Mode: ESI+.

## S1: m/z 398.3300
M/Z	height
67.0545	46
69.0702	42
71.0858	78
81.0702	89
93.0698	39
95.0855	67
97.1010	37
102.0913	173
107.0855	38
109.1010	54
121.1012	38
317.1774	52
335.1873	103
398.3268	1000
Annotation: Best ion formula, uncertain: C23H44NO4+. Estimated probability 0.74. tR 4.2 min.
Annotated peaks: m/z 398.3268 C23H44NO4+ precursor; m/z 121.1012 C9H13+; m/z 109.1010 C8H13+; m/z 107.0855 C8H11+; m/z 102.0913 C5H12NO+; m/z 97.1010 C7H13+; m/z 95.0855 C7H11+; m/z 93.0698 C7H9+; m/z 81.0702 C6H9+; m/z 71.0858 C5H11+; m/z 69.0702 C5H9+; m/z 67.0545 C5H7+

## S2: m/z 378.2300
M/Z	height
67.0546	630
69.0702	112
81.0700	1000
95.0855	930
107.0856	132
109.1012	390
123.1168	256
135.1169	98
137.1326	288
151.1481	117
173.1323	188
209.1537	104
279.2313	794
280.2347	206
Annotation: Likely formula C18H32O5S ([M+NH4]+, ion C18H36NO5S+). Estimated probability 0.81. tR 4.4 min.
Annotated peaks: m/z 279.2313 C18H31O2+ (H5NO3S lost); m/z 209.1537 C13H21O2+ (C5H15NO3S lost); m/z 173.1323 C13H17+; m/z 151.1481 C11H19+; m/z 137.1326 C10H17+; m/z 135.1169 C10H15+; m/z 123.1168 C9H15+; m/z 109.1012 C8H13+; m/z 107.0856 C8H11+; m/z 95.0855 C7H11+; m/z 81.0700 C6H9+; m/z 69.0702 C5H9+; m/z 67.0546 C5H7+

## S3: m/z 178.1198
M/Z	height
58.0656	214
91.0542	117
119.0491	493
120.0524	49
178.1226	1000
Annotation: Likely formula C11H15NO ([M+H]+, ion C11H16NO+). Estimated probability 0.80. tR 4.3 min.
Annotated peaks: m/z 178.1226 C11H16NO+ precursor; m/z 119.0491 C8H7O+ (C3H9N lost); m/z 91.0542 C7H7+ (C4H9NO lost); m/z 58.0656 C3H8N+ (C8H8O lost)

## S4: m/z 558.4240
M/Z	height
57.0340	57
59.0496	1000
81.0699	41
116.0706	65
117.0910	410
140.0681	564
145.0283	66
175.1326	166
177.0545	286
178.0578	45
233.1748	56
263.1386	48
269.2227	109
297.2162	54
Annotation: Likely PPG (9), CC(O)COC(C)COC(C)COC(C)COC(C)COC(C)COC(C)COC(C)COC(C)CO (C27H56O10, [M+NH4]+). Estimated probability 0.82. tR 4.3 min.
Annotated peaks: m/z 233.1748 C12H25O4+; m/z 177.0545 C10H9O3+; m/z 175.1326 C9H19O3+; m/z 145.0283 C9H5O2+; m/z 117.0910 C6H13O2+; m/z 81.0699 C6H9+; m/z 59.0496 C3H7O+; m/z 57.0340 C3H5O+
Candidates for C27H56O10 [M+NH4]+, with the chance of each: PPG (9), CC(O)COC(C)COC(C)COC(C)COC(C)COC(C)COC(C)COC(C)COC(C)CO 0.82; something else 0.18

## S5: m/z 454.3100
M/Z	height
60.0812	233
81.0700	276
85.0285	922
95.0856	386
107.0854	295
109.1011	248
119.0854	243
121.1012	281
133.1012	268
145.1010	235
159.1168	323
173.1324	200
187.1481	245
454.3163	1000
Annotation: By mass alone: 173.1324 C13H17+, 159.1168 C12H15+, 145.1010 C11H13+, 133.1012 C10H13+, 121.1012 C9H13+, 119.0854 C9H11+, 109.1011 C8H13+, 107.0854 C8H11+, 95.0856 C7H11+, 85.0285 C4H5O2+, 81.0700 C6H9+, 60.0812 C3H10N+. Possible markers: 85.0285 (the acylcarnitine marker). Formula candidates: C24H44N3O3S+ 0.19. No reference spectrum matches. tR 4.3 min.

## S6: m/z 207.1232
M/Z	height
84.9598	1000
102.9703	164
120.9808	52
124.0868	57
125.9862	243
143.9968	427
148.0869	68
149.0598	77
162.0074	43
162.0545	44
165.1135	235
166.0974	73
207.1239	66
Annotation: Best ion formula, uncertain: C10H15N4O+. The call may need more than this one scan. Much of the strong signal is not assigned to this ion. tR 4.5 min.

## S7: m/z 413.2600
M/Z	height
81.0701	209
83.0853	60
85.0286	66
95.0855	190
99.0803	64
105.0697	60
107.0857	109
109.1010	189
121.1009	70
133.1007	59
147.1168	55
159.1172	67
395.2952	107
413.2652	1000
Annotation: By mass alone: 159.1172 C12H15+, 147.1168 C11H15+, 133.1007 C10H13+, 121.1009 C9H13+, 109.1010 C8H13+, 107.0857 C8H11+, 105.0697 C8H9+, 95.0855 C7H11+, 85.0286 C4H5O2+, 83.0853 C6H11+, 81.0701 C6H9+. No confident formula. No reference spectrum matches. tR 4.5 min.

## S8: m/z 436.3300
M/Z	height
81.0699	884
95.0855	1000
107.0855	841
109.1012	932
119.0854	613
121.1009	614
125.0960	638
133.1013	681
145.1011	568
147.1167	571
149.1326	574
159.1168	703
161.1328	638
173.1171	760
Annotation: Best ion formula, uncertain: C22H46NO7+. A better scan would help confirm this. Estimated probability 0.52. tR 4.3 min.
Annotated peaks: m/z 173.1171 C9H17O3+; m/z 161.1328 C12H17+; m/z 159.1168 C12H15+; m/z 149.1326 C11H17+; m/z 147.1167 C11H15+; m/z 145.1011 C11H13+; m/z 133.1013 C10H13+; m/z 125.0960 C8H13O+; m/z 121.1009 C9H13+; m/z 119.0854 C9H11+; m/z 109.1012 C8H13+; m/z 107.0855 C8H11+; m/z 95.0855 C7H11+; m/z 81.0699 C6H9+

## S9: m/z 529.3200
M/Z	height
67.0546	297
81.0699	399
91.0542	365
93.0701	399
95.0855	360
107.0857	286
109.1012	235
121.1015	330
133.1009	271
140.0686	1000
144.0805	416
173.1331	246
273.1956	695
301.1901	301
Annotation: By mass alone: 173.1331 C13H17+, 144.0805 C10H10N+, 133.1009 C10H13+, 121.1015 C9H13+, 109.1012 C8H13+, 107.0857 C8H11+, 95.0855 C7H11+, 93.0701 C7H9+, 91.0542 C7H7+, 81.0699 C6H9+, 67.0546 C5H7+. Possible markers: 91.0542 (benzyl or tropylium). No confident formula. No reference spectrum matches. tR 4.4 min.

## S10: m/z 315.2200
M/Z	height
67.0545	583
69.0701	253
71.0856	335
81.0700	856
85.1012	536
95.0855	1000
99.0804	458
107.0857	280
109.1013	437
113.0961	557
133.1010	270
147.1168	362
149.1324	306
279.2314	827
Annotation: By mass alone: 149.1324 C11H17+, 109.1013 C8H13+, 107.0857 C8H11+, 95.0855 C7H11+, 85.1012 C6H13+, 81.0700 C6H9+, 71.0856 C5H11+, 69.0701 C5H9+, 67.0545 C5H7+. No confident formula. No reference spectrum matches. tR 4.8 min.

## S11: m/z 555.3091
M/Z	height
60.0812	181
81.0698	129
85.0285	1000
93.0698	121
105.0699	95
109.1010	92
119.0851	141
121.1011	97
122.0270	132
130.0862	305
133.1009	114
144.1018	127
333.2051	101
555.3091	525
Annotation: By mass alone: 133.1009 C10H13+, 121.1011 C9H13+, 119.0851 C9H11+, 109.1010 C8H13+, 105.0699 C8H9+, 93.0698 C7H9+, 85.0285 C4H5O2+, 81.0698 C6H9+, 60.0812 C3H10N+. Possible markers: 85.0285 (the acylcarnitine marker). No confident formula. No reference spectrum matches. tR 4.3 min.

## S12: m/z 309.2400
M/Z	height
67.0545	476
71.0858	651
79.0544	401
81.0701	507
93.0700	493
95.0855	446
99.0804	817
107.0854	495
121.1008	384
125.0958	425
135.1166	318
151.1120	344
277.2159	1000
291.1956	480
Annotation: Probably FA 18:3;O methyl ester, C19H32O3, as [M+H]+. Estimated probability 0.71. tR 4.4 min.
Annotated peaks: m/z 277.2159 C18H29O2+ (CH4O lost); m/z 151.1120 C10H15O+ (C9H18O2 lost); m/z 135.1166 C10H15+ (C9H18O3 lost); m/z 125.0958 C8H13O+ (C11H20O2 lost); m/z 121.1008 C9H13+ (C10H20O3 lost); m/z 107.0854 C8H11+; m/z 99.0804 C6H11O+; m/z 95.0855 C7H11+; m/z 93.0700 C7H9+; m/z 81.0701 C6H9+; m/z 79.0544 C6H7+; m/z 71.0858 C5H11+; m/z 67.0545 C5H7+

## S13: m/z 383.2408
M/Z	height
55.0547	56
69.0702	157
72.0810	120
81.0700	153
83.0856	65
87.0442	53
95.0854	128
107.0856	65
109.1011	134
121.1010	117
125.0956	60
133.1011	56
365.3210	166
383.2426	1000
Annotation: Likely formula C19H36O6 ([M+Na]+, ion C19H36NaO6+). Another ion of the same compound would help confirm this. Estimated probability 0.89. tR 4.3 min.
Annotated peaks: m/z 383.2426 C19H36NaO6+ precursor; m/z 133.1011 C10H13+; m/z 125.0956 C8H13O+; m/z 121.1010 C9H13+; m/z 109.1011 C8H13+; m/z 107.0856 C8H11+; m/z 95.0854 C7H11+; m/z 87.0442 C4H7O2+; m/z 83.0856 C6H11+; m/z 81.0700 C6H9+; m/z 69.0702 C5H9+; m/z 55.0547 C4H7+

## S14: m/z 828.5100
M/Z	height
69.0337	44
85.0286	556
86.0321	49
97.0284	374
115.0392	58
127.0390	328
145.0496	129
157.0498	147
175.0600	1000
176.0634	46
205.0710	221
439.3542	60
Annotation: Likely formula C43H70O14 ([M+NH4]+, ion C43H74NO14+). Estimated probability 0.85. tR 4.3 min.
Annotated peaks: m/z 439.3542 C30H47O2+; m/z 205.0710 C8H13O6+; m/z 175.0600 C7H11O5+; m/z 157.0498 C7H9O4+; m/z 145.0496 C6H9O4+; m/z 127.0390 C6H7O3+; m/z 115.0392 C5H7O3+; m/z 97.0284 C5H5O2+; m/z 85.0286 C4H5O2+; m/z 69.0337 C4H5O+

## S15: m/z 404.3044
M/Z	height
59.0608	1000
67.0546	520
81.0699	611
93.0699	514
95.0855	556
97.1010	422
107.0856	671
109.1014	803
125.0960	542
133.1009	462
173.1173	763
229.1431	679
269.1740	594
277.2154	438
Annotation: By mass alone: 133.1009 C10H13+, 109.1014 C8H13+, 107.0856 C8H11+, 97.1010 C7H13+, 95.0855 C7H11+, 93.0699 C7H9+, 81.0699 C6H9+, 67.0546 C5H7+, 59.0608 C2H7N2+. No confident formula. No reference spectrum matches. tR 4.6 min.

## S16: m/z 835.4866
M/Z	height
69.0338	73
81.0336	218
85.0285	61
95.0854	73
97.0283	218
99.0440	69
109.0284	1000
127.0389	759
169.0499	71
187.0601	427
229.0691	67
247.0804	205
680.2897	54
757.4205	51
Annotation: Likely formula C45H70O14 ([M+H]+, ion C45H71O14+). Estimated probability 0.83. tR 4.8 min.
Annotated peaks: m/z 757.4205 C42H61O12+ (C3H10O2 lost); m/z 247.0804 C10H15O7+; m/z 229.0691 C10H13O6+; m/z 187.0601 C8H11O5+; m/z 169.0499 C8H9O4+; m/z 127.0389 C6H7O3+; m/z 109.0284 C6H5O2+; m/z 99.0440 C5H7O2+; m/z 97.0283 C5H5O2+; m/z 95.0854 C7H11+; m/z 85.0285 C4H5O2+; m/z 81.0336 C5H5O+; m/z 69.0338 C4H5O+

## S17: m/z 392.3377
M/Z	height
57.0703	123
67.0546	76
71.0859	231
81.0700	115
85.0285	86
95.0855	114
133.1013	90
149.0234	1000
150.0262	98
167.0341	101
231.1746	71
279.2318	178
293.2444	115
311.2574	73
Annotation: The ion is C21H46NO5+. A better scan would help confirm this. tR 4.6 min.

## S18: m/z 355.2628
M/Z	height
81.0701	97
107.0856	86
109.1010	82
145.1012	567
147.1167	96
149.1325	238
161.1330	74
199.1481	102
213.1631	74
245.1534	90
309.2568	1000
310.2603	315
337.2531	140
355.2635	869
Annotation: Likely 12-Ketolithocholic acid, CC(CCC(=O)O)C1CCC2C3CCC4CC(O)CCC4(C)C3CC(=O)C12C (C24H38O4, [M+H-2H2O]+). Class: Steroids and steroid derivatives. Estimated probability 0.71. tR 4.7 min.
Annotated peaks: m/z 355.2635 C24H35O2+ precursor; m/z 337.2531 C24H33O+ (H2O lost); m/z 309.2568 C23H33+ (CH2O2 lost); m/z 245.1534 C16H21O2+ (C8H14 lost); m/z 213.1631 C16H21+ (C8H14O2 lost); m/z 199.1481 C15H19+ (C9H16O2 lost); m/z 161.1330 C12H17+ (C12H18O2 lost); m/z 149.1325 C11H17+; m/z 147.1167 C11H15+; m/z 145.1012 C11H13+; m/z 109.1010 C8H13+; m/z 107.0856 C8H11+; m/z 81.0701 C6H9+
Candidates for C24H38O4 [M+H-2H2O]+, with the chance of each: 12-Ketolithocholic acid, CC(CCC(=O)O)C1CCC2C3CCC4CC(O)CCC4(C)C3CC(=O)C12C 0.71; something else 0.29

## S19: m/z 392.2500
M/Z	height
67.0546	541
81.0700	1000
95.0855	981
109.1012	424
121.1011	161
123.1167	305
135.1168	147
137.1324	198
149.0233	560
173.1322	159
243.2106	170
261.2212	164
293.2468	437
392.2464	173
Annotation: By mass alone: 173.1322 C13H17+, 137.1324 C10H17+, 135.1168 C10H15+, 123.1167 C9H15+, 121.1011 C9H13+, 109.1012 C8H13+, 95.0855 C7H11+, 81.0700 C6H9+, 67.0546 C5H7+. No confident formula. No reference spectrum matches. tR 4.8 min.

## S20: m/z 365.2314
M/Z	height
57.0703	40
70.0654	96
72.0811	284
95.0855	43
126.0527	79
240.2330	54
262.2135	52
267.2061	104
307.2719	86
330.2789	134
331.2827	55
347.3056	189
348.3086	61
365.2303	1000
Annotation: By mass alone: 95.0855 C7H11+, 72.0811 C4H10N+, 70.0654 C4H8N+, 57.0703 C4H9+. Possible markers: 70.0654 (proline immonium). No confident formula. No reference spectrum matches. tR 4.3 min.

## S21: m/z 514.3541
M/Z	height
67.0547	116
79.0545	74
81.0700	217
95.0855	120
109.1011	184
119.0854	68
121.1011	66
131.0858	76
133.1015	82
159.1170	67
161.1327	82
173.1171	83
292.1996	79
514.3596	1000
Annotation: By mass alone: 161.1327 C12H17+, 159.1170 C12H15+, 133.1015 C10H13+, 131.0858 C10H11+, 121.1011 C9H13+, 119.0854 C9H11+, 109.1011 C8H13+, 95.0855 C7H11+, 81.0700 C6H9+, 79.0545 C6H7+, 67.0547 C5H7+. No confident formula. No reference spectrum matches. tR 4.5 min.

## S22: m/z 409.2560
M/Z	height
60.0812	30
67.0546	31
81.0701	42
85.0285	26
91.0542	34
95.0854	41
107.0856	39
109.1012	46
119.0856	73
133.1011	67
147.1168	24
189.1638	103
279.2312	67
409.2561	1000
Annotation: Best ion formula, uncertain: C21H38NaO6+. Another ion of the same compound would help confirm this. Estimated probability 0.61. tR 4.6 min.
Annotated peaks: m/z 409.2561 C21H38NaO6+ precursor; m/z 189.1638 C14H21+; m/z 147.1168 C11H15+; m/z 133.1011 C10H13+; m/z 119.0856 C9H11+; m/z 109.1012 C8H13+; m/z 107.0856 C8H11+; m/z 95.0854 C7H11+; m/z 91.0542 C7H7+; m/z 85.0285 C4H5O2+; m/z 81.0701 C6H9+; m/z 67.0546 C5H7+

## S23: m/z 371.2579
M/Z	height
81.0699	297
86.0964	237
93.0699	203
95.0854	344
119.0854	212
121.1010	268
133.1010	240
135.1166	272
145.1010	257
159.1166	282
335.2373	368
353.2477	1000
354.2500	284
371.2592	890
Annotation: Precursor loses H2O to 353.2477, 2 H2O to 335.2373. By mass alone: 159.1166 C12H15+, 145.1010 C11H13+, 135.1166 C10H15+, 133.1010 C10H13+, 121.1010 C9H13+, 119.0854 C9H11+, 95.0854 C7H11+, 93.0699 C7H9+, 86.0964 C5H12N+, 81.0699 C6H9+. Possible markers: 86.0964 (leucine or isoleucine immonium). No confident formula. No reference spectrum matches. tR 4.2 min.

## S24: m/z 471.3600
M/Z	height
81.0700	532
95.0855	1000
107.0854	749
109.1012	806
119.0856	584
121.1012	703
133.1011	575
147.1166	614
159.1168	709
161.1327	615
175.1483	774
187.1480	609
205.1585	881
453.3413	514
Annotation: By mass alone: 161.1327 C12H17+, 159.1168 C12H15+, 147.1166 C11H15+, 133.1011 C10H13+, 121.1012 C9H13+, 119.0856 C9H11+, 109.1012 C8H13+, 107.0854 C8H11+, 95.0855 C7H11+, 81.0700 C6H9+. Formula candidates: C34H47O+ 0.37. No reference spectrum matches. tR 4.7 min.

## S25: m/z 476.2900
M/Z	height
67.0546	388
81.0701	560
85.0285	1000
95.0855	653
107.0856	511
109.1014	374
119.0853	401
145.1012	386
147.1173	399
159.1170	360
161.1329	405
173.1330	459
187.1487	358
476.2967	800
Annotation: By mass alone: 173.1330 C13H17+, 161.1329 C12H17+, 159.1170 C12H15+, 147.1173 C11H15+, 145.1012 C11H13+, 119.0853 C9H11+, 109.1014 C8H13+, 107.0856 C8H11+, 95.0855 C7H11+, 85.0285 C4H5O2+, 81.0701 C6H9+, 67.0546 C5H7+. Formula candidates: C29H38N3O3+ 0.11. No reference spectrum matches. tR 4.2 min.

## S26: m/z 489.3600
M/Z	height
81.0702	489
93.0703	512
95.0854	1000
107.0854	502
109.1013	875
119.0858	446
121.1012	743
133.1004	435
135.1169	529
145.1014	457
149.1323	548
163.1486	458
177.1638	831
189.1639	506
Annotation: By mass alone: 163.1486 C12H19+, 149.1323 C11H17+, 145.1014 C11H13+, 135.1169 C10H15+, 121.1012 C9H13+, 119.0858 C9H11+, 109.1013 C8H13+, 107.0854 C8H11+, 95.0854 C7H11+, 93.0703 C7H9+, 81.0702 C6H9+. No confident formula. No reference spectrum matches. tR 4.6 min.

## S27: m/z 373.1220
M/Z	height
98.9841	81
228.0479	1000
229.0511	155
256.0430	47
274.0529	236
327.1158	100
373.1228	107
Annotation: Likely formula C19H20N2O4S ([M+H]+, ion C19H21N2O4S+). Estimated probability 0.75. tR 4.6 min.
Annotated peaks: m/z 373.1228 C19H21N2O4S+ precursor; m/z 327.1158 C18H19N2O2S+ (CH2O2 lost); m/z 274.0529 C14H12NO3S+ (C5H9NO lost); m/z 256.0430 C14H10NO2S+ (C5H11NO2 lost); m/z 228.0479 C13H10NOS+ (C6H11NO3 lost)
Candidates for C19H20N2O4S [M+H]+, with the chance of each: CC(C(=O)NC(C(=O)O)C(C)C)c1ccc2oc(-c3cccs3)nc2c1 (in silico) 0.19; something else 0.81

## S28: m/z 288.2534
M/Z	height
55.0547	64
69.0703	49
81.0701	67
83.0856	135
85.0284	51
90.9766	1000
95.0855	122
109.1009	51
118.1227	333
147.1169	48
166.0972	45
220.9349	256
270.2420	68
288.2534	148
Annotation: Likely formula C16H33NO3 ([M+H]+, ion C16H34NO3+). Much of the strong signal is not assigned to this ion. tR 4.5 min.

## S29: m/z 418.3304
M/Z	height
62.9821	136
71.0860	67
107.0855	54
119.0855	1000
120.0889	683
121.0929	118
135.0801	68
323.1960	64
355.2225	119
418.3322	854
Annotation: Best ion formula, uncertain: C26H44NO3+. tR 4.8 min.

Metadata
Sample origin: Mus musculus
MS platform: Q Exactive
Preparation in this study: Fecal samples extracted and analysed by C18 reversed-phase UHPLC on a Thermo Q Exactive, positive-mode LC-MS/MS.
Sample metadata: material: feces; strain: C57BL/6N; treatment: control (no sleep disruption); method: C18 RP UHPLC, Q Exactive, positive mode; time: before sleep disruption; latitude and longitude as deposited: 42.06 N, 87.67 W; medium: regular chow diet
Data set: ONR MouseStudy
